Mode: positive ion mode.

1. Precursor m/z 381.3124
{"mz": [72.081, 89.108, 381.312, 363.302, 364.304, 346.274, 84.081, 81.070, 95.086, 229.195, 98.060, 70.065, 67.055, 292.227, 257.191, 115.075, 121.101, 363.260, 173.060, 93.069], "rel_int": [100.0, 69.1, 56.7, 39.0, 12.3, 10.5, 9.4, 8.9, 8.9, 8.7, 5.6, 5.4, 5.3, 4.2, 4.0, 4.0, 3.5, 3.4, 3.1, 3.1], "assignment": ["C4H10N+", "C4H13N2+", "precursor", "C22H39N2O2+ (H2O lost)", "", "C22H36NO2+ (H2O + NH3 lost)", "C5H10N+", "C6H9+", "C7H11+", "", "C5H8NO+", "C4H8N+", "C5H7+", "C18H30NO2+ (C4H11NO lost)", "", "", "", "", "", ""]}
What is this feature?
C22H41N2O3+; most likely C22H40N2O3 as [M+H]+. No structure assigned. Observed at 3.6 min.
Candidates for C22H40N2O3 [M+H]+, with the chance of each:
- 11% CCCCCC(O)C=CC1CCC(=O)C1CCCCC(=O)NCCCCN (in silico)
- 89% something else

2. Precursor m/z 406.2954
{"mz": [371.258, 213.185, 353.247, 123.117, 81.070, 177.165, 107.085, 95.085, 121.101, 335.236, 229.160, 85.065, 372.262, 145.101, 159.117, 214.188, 369.242, 70.065, 93.070, 225.164, 133.101, 307.240], "rel_int": [100.0, 92.5, 85.0, 41.0, 38.5, 37.7, 32.4, 31.1, 30.3, 30.0, 25.6, 21.5, 21.4, 20.9, 18.4, 17.2, 16.0, 15.7, 15.2, 14.9, 14.8, 14.7], "assignment": ["C24H35O3+ (H2O + NH3 lost)", "C13H25O2+ (C11H15NO2 lost)", "C24H33O2+ (2 H2O + NH3 lost)", "C9H15+", "C6H9+", "C13H21+", "C8H11+", "C7H11+", "C9H13+", "C24H31O+ (H9NO3 lost)", "", "C5H9O+", "", "C11H13+", "C12H15+", "", "", "", "C7H9+", "", "C10H13+", ""]}
What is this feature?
[M+NH4]+ of C24H36O4; a weak lead is 3,12-Diketocholanic acid, CC(CCC(=O)O)C1CCC2C3CCC4CC(=O)CCC4(C)C3CC(=O)C12C or something close to it. Likely class: Steroids and steroid derivatives. Observed at 3.6 min.
Candidates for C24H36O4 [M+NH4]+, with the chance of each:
- 44% 3,12-Diketocholanic acid, CC(CCC(=O)O)C1CCC2C3CCC4CC(=O)CCC4(C)C3CC(=O)C12C
- 6% 3,6-Diketocholanic acid, CC(CCC(=O)O)C1CCC2C3CC(=O)C4CC(=O)CCC4(C)C3CCC12C
- 50% something else

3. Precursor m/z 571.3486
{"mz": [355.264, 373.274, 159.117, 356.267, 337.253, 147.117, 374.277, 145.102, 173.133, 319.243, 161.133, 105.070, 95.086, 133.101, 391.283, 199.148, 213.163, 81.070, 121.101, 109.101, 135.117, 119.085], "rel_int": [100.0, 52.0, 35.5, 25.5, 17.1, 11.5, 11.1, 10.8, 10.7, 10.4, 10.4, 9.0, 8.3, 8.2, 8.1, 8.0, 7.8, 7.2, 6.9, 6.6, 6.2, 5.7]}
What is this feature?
C30H51O10+; most likely C30H50O10 as [M+H]+. No structure assigned. Much of the strong signal is not assigned to this ion. Observed at 3.6 min.

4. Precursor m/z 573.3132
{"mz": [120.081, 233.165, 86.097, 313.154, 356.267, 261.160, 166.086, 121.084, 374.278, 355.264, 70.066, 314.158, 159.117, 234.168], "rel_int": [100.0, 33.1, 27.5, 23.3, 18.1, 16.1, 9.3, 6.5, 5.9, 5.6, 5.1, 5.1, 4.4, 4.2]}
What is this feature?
By mass alone: 120.081 C8H10N+, 86.097 C5H12N+, 70.066 C4H8N+. Commonly read as 120.081 (phenylalanine immonium), 86.097 (leucine or isoleucine immonium), though other structures fit. Observed at 3.6 min.

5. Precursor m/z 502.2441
{"mz": [369.243, 140.068, 422.290, 370.246, 84.081, 173.133, 104.107, 351.232, 159.117, 119.086, 95.086, 86.097, 145.101, 101.060, 109.101, 107.086, 199.149, 187.148, 93.070, 423.295, 209.133, 147.117], "rel_int": [100.0, 76.5, 32.5, 31.3, 30.9, 27.2, 25.3, 23.5, 23.4, 21.6, 21.5, 20.1, 12.6, 12.5, 12.5, 12.2, 12.1, 11.8, 11.6, 11.6, 11.5, 10.8], "assignment": ["", "", "C24H40NO5+ (SO3 lost)", "", "", "C13H17+", "", "", "C12H15+", "C9H11+", "C7H11+", "", "C11H13+", "C5H9O2+", "C8H13+", "C8H11+", "C15H19+", "C14H19+", "C7H9+", "", "C16H17+", "C11H15+"]}
What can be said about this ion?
Best ion formula, uncertain: C24H40NO8S+. Likely class: Steroids and steroid derivatives. Observed at 3.6 min.

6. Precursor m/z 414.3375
{"mz": [414.337, 81.070, 107.085, 84.081, 70.065, 86.096, 119.086, 109.101, 121.101, 145.101, 95.085, 72.081, 373.197, 69.070, 89.059, 195.066, 93.070, 67.055, 140.068, 301.185, 268.138, 189.127], "rel_int": [100.0, 2.6, 1.4, 1.4, 1.3, 1.3, 1.3, 1.2, 1.1, 1.0, 1.0, 1.0, 1.0, 0.9, 0.8, 0.8, 0.8, 0.8, 0.7, 0.7, 0.7, 0.7], "assignment": ["precursor", "C6H9+", "C8H11+", "C5H10N+", "C4H8N+", "C5H12N+", "C9H11+", "C8H13+", "C9H13+", "C11H13+", "C7H11+", "C4H10N+", "", "C5H9+", "", "", "C7H9+", "C5H7+", "", "", "", "C13H17O+"]}
Identity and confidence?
Best ion formula, uncertain: C27H44NO2+. Observed at 3.6 min.
Candidates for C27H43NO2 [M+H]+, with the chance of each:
- 10% CC(C)CCCC(C)C1CCC2C1(C)CCC1C23C=CC2(CC(=N)CCC12C)OO3
- 90% something else

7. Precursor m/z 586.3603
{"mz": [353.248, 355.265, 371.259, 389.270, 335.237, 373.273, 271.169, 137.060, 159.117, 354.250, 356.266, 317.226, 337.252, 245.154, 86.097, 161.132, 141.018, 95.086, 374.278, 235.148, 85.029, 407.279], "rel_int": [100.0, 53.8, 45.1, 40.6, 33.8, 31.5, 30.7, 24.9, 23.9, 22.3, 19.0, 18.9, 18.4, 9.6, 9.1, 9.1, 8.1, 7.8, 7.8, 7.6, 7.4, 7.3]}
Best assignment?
By mass alone: 161.132 C12H17+, 159.117 C12H15+, 95.086 C7H11+, 86.097 C5H12N+, 85.029 C4H5O2+. Observed at 3.6 min.

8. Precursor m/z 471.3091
{"mz": [161.133, 140.068, 159.117, 145.101, 173.132, 133.101, 119.086, 157.101, 95.086, 107.086, 187.148, 175.148, 105.070, 81.070, 131.086, 171.117, 147.117, 121.101, 185.132, 93.070, 109.101, 201.164], "rel_int": [100.0, 60.4, 44.2, 35.6, 34.9, 34.6, 33.3, 27.5, 27.2, 23.9, 23.4, 22.4, 22.2, 19.5, 19.4, 19.0, 18.9, 17.8, 16.1, 14.2, 14.1, 14.1], "assignment": ["C12H17+", "", "C12H15+", "C11H13+", "C13H17+", "C10H13+", "C9H11+", "C12H13+", "C7H11+", "C8H11+", "C14H19+", "C13H19+", "C8H9+", "C6H9+", "C10H11+", "C13H15+", "C11H15+", "C9H13+", "C14H17+", "C7H9+", "C8H13+", "C15H21+"]}
Which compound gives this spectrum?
C29H43O5+; most likely C29H42O5 as [M+H]+. No structure assigned. Observed at 3.6 min.

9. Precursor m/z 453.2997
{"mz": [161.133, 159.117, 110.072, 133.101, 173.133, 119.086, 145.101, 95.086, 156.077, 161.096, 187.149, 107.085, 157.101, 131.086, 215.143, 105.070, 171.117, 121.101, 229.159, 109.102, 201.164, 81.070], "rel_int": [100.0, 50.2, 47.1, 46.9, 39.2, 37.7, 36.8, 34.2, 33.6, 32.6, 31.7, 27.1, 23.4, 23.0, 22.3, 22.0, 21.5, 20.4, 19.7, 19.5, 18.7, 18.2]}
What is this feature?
By mass alone: 173.133 C13H17+, 171.117 C13H15+, 161.133 C12H17+, 159.117 C12H15+, 157.101 C12H13+, 145.101 C11H13+, 133.101 C10H13+, 131.086 C10H11+, 121.101 C9H13+, 119.086 C9H11+, 109.102 C8H13+, 107.085 C8H11+, 105.070 C8H9+, 95.086 C7H11+, 81.070 C6H9+. Observed at 3.6 min.

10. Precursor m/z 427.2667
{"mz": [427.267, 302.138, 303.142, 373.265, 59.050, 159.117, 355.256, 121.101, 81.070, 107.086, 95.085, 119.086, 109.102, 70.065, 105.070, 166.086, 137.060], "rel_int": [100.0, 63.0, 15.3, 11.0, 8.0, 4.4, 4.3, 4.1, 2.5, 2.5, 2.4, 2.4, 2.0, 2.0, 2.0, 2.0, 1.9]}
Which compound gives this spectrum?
Best ion formula, uncertain: C21H40NaO7+. This ion alone may not settle the call. Observed at 3.6 min.

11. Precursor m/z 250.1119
{"mz": [182.050, 250.112, 194.050, 69.070, 183.053], "rel_int": [100.0, 60.0, 17.2, 14.0, 6.6], "assignment": ["C6H8N5S+ (C5H8 lost)", "precursor", "C7H8N5S+ (C4H8 lost)", "C5H9+ (C6H7N5S lost)", ""]}
What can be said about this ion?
Tentatively N-(3-methylbut-2-enyl)-2-methylsulfanyl-7H-purin-6-amine, CSc1nc(NCC=C(C)C)c2[nH]cnc2n1 (C11H15N5S, [M+H]+). Likely class: Imidazopyrimidines. Observed at 3.6 min.
Candidates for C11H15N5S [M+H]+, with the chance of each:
- 68% N-(3-methylbut-2-enyl)-2-methylsulfanyl-7H-purin-6-amine, CSc1nc(NCC=C(C)C)c2[nH]cnc2n1
- 32% something else

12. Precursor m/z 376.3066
{"mz": [70.066, 81.070, 95.086, 67.055, 93.070, 121.101, 135.117, 109.102, 149.133, 147.117, 295.226, 72.081, 159.117, 107.086, 105.070, 87.092, 277.217, 123.117, 109.065, 133.101, 359.223, 357.206], "rel_int": [100.0, 75.2, 69.4, 59.0, 54.7, 53.1, 50.9, 48.6, 44.4, 27.4, 26.4, 26.2, 25.3, 25.1, 24.8, 23.2, 23.0, 22.8, 22.5, 21.5, 21.4, 21.4], "assignment": ["", "C6H9+", "C7H11+", "C5H7+", "C7H9+", "C9H13+", "C10H15+", "C8H13+", "C11H17+", "C11H15+", "C18H31O3+ (C2H11NO2 lost)", "", "C12H15+", "C8H11+", "C8H9+", "", "C18H29O2+ (C2H13NO3 lost)", "C9H15+", "C7H9O+", "C10H13+", "", ""]}
Identity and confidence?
Best ion formula, uncertain: C20H42NO5+. Observed at 3.6 min.

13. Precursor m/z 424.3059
{"mz": [371.259, 353.248, 372.262, 59.050, 335.237, 354.251, 424.309, 117.091, 159.117, 95.086, 211.148, 336.241, 229.160], "rel_int": [100.0, 40.1, 30.1, 18.2, 11.9, 9.9, 6.2, 5.8, 4.1, 4.0, 3.4, 3.1, 3.1], "assignment": ["C24H35O3+ (2 H2O + NH3 lost)", "C24H33O2+ (H9NO3 lost)", "", "C3H7O+", "C24H31O+ (H11NO4 lost)", "", "precursor", "C6H13O2+", "C12H15+", "", "", "", ""]}
Annotation?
[M+NH4]+ of C24H38O5; probably 3-Dehydrocholic acid, CC(CCC(=O)O)C1CCC2C3C(O)CC4CC(=O)CCC4(C)C3CC(O)C12C or a near isomer. Likely class: Steroids and steroid derivatives. Observed at 3.7 min.
Candidates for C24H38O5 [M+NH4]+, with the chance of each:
- 29% 3-Dehydrocholic acid, CC(CCC(=O)O)C1CCC2C3C(O)CC4CC(=O)CCC4(C)C3CC(O)C12C
- 71% something else

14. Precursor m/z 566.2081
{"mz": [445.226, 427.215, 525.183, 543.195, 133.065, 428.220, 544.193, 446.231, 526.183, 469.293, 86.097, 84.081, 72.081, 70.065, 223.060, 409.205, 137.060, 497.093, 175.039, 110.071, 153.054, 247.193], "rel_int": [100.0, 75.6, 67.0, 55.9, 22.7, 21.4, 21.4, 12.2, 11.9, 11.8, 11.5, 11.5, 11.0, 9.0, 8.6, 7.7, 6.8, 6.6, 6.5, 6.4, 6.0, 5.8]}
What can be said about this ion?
By mass alone: 86.097 C5H12N+, 84.081 C5H10N+, 72.081 C4H10N+, 70.065 C4H8N+. Observed at 3.7 min.

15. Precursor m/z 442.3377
{"mz": [59.050, 117.091, 175.133, 57.034, 142.027, 233.175, 425.311, 60.053], "rel_int": [100.0, 37.9, 13.1, 6.6, 5.9, 4.8, 3.8, 3.3], "assignment": ["C3H7O+", "C6H13O2+", "C9H19O3+", "C3H5O+", "", "C12H25O4+", "", ""]}
Which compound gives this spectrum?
Likely PPG (7), CC(O)COC(C)COC(C)COC(C)COC(C)COC(C)COC(C)CO (C21H44O8, [M+NH4]+). Likely class: Organooxygen compounds. Observed at 3.7 min.
Candidates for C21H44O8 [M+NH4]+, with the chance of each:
- 86% PPG (7), CC(O)COC(C)COC(C)COC(C)COC(C)COC(C)COC(C)CO
- 3% CC(O)COCC(C)OCC(C)OCC(C)OCC(C)OCC(C)OCC(C)O
- 11% something else

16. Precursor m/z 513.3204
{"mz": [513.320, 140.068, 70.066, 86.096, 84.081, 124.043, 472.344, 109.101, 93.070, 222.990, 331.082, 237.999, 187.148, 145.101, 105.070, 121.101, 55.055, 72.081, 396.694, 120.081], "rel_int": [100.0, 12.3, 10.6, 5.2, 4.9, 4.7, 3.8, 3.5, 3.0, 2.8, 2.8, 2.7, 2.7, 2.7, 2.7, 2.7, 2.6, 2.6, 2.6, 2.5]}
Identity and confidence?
By mass alone: 145.101 C11H13+, 121.101 C9H13+, 120.081 C8H10N+, 109.101 C8H13+, 105.070 C8H9+, 93.070 C7H9+, 86.096 C5H12N+, 84.081 C5H10N+, 72.081 C4H10N+, 70.066 C4H8N+, 55.055 C4H7+. Commonly read as 120.081 (phenylalanine immonium), 86.096 (leucine or isoleucine immonium), 84.081 (lysine or pipecolate immonium), though other structures fit. Observed at 3.7 min.

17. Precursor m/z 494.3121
{"mz": [312.195, 376.212, 330.205, 182.082, 313.181, 95.086, 151.112, 81.070, 109.101, 93.070, 395.256, 69.034, 134.060, 84.081, 287.164, 377.214, 136.076, 133.101, 277.216, 163.112, 135.116, 99.081], "rel_int": [100.0, 56.6, 35.3, 32.6, 31.9, 31.3, 29.9, 27.6, 21.4, 19.4, 19.0, 18.9, 18.4, 16.6, 16.5, 16.0, 16.0, 15.5, 14.7, 10.2, 10.1, 10.1], "assignment": ["", "C21H30NO5+ (C6H14O2 lost)", "C20H28NO3+ (C7H16O4 lost)", "C9H12NO3+", "", "C7H11+", "C10H15O+", "C6H9+", "C8H13+", "C7H9+", "C26H35O3+ (CH9NO4 lost)", "C4H5O+", "C8H8NO+", "C5H10N+", "C18H23O3+", "", "C8H10NO+", "C10H13+", "C18H29O2+", "C11H15O+", "C10H15+", "C6H11O+"]}
Annotation?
Best ion formula, uncertain: C27H44NO7+. Observed at 3.7 min.

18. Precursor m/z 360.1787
{"mz": [163.076, 95.086, 105.034, 81.070, 109.101, 72.081, 123.117, 342.244, 343.193, 137.060, 149.060, 135.117, 247.169, 119.086, 93.070, 164.079, 107.086, 137.132, 201.163, 67.055, 84.081, 175.075], "rel_int": [100.0, 31.5, 29.8, 25.8, 19.5, 16.8, 16.7, 14.8, 14.2, 13.8, 13.5, 13.3, 8.8, 8.7, 8.6, 8.6, 8.4, 7.5, 7.4, 7.0, 6.2, 6.1], "assignment": ["C10H11O2+ (C10H15NO3 lost)", "C7H11+", "C7H5O+", "C6H9+", "C8H13+", "", "C9H15+", "", "", "C8H9O2+", "C9H9O2+", "C10H15+", "C16H23O2+ (C4H3NO3 lost)", "C9H11+", "C7H9+", "", "C8H11+", "C10H17+", "C15H21+ (C5H5NO5 lost)", "C5H7+", "", "C11H11O2+ (C9H15NO3 lost)"]}
What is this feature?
C20H26NO5+; most likely C20H22O5 as [M+NH4]+. No structure assigned. Likely class: Benzene and substituted derivatives. This scan alone may not settle the call. Observed at 3.7 min.
Candidates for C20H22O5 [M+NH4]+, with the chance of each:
- 28% Di(propylene glycol) dibenzoate, CC(COCC(C)OC(=O)c1ccccc1)OC(=O)c1ccccc1
- 12% 2-(2-benzoyloxypropoxy)propyl benzoate, CC(COC(=O)c1ccccc1)OCC(C)OC(=O)c1ccccc1
- 5% 2-(1-benzoyloxypropan-2-yloxy)propyl benzoate, CC(COC(=O)c1ccccc1)OC(C)COC(=O)c1ccccc1
- 4% 3-(3-benzoyloxypropoxy)propyl benzoate, O=C(OCCCOCCCOC(=O)c1ccccc1)c1ccccc1
- 51% something else

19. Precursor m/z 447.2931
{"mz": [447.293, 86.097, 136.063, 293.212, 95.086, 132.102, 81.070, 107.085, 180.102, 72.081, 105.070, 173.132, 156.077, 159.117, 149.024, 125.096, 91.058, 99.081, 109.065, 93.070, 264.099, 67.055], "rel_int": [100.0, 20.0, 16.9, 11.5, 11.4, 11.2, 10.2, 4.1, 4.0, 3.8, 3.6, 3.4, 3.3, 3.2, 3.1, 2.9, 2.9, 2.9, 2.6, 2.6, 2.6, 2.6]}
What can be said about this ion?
By mass alone: 173.132 C13H17+, 159.117 C12H15+, 125.096 C8H13O+, 107.085 C8H11+, 105.070 C8H9+, 99.081 C6H11O+, 95.086 C7H11+, 93.070 C7H9+, 86.097 C5H12N+, 81.070 C6H9+, 72.081 C4H10N+, 67.055 C5H7+. Commonly read as 86.097 (leucine or isoleucine immonium), though other structures fit. Observed at 3.7 min.

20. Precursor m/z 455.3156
{"mz": [131.070, 59.050, 110.071, 95.086, 159.117, 107.086, 121.101, 173.133, 161.132, 145.101, 81.070, 405.050, 147.117, 97.065, 119.085, 156.077, 109.101, 187.148, 93.070, 133.101, 105.070, 149.096], "rel_int": [100.0, 69.8, 43.2, 30.0, 28.7, 25.7, 25.1, 22.4, 20.2, 19.0, 18.9, 17.5, 16.6, 15.6, 15.3, 14.6, 14.4, 13.5, 13.4, 13.4, 12.9, 12.7], "assignment": ["C6H11O3+", "C3H7O+", "", "C7H11+", "C12H15+", "C8H11+", "C9H13+", "C13H17+", "C12H17+", "C11H13+", "C6H9+", "", "C11H15+", "C6H9O+", "C9H11+", "", "C8H13+", "C14H19+", "C7H9+", "C10H13+", "C8H9+", "C10H13O+"]}
What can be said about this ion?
Best ion formula, uncertain: C29H43O4+. This ion alone may not settle the call. Observed at 3.7 min.

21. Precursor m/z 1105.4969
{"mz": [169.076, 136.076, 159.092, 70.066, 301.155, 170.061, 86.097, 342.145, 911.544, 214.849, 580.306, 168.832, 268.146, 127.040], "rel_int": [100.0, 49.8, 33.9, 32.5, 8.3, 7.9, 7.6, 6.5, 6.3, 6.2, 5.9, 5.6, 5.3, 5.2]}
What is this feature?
By mass alone: 159.092 C10H11N2+, 136.076 C8H10NO+, 127.040 C6H7O3+, 86.097 C5H12N+, 70.066 C4H8N+. Commonly read as 159.092 (tryptophan immonium), 136.076 (tyrosine immonium), 70.066 (proline immonium), though other structures fit. Observed at 3.7 min.

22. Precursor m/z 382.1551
{"mz": [250.112, 182.050, 382.155, 194.050, 72.081, 251.116, 347.308, 363.300, 365.319, 70.066, 364.233, 346.276, 330.279], "rel_int": [100.0, 53.2, 39.2, 28.2, 17.1, 10.6, 9.3, 8.0, 5.3, 4.5, 4.5, 4.5, 3.2], "assignment": ["C11H16N5S+ (C5H8O4 lost)", "C6H8N5S+", "precursor", "C7H8N5S+ (C9H16O4 lost)", "C4H10N+", "", "", "", "", "C4H8N+", "", "", ""]}
Annotation?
Likely CSc1nc(NCC=C(C)C)c2ncn(C3OC(CO)C(O)C3O)c2n1 (C16H23N5O4S, [M+H]+). Likely class: Purine nucleosides. Observed at 3.7 min.
Candidates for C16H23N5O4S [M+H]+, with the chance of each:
- 72% CSc1nc(NCC=C(C)C)c2ncn(C3OC(CO)C(O)C3O)c2n1
- 28% something else

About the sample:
Organism: Mus musculus
Instrument: QExactive
Study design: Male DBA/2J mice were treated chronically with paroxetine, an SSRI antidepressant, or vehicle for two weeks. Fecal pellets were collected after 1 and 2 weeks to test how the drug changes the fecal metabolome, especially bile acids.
Material: feces
Time: 1 week
Strain: DBA/2J
Data set: Mouse Paroxetine administration
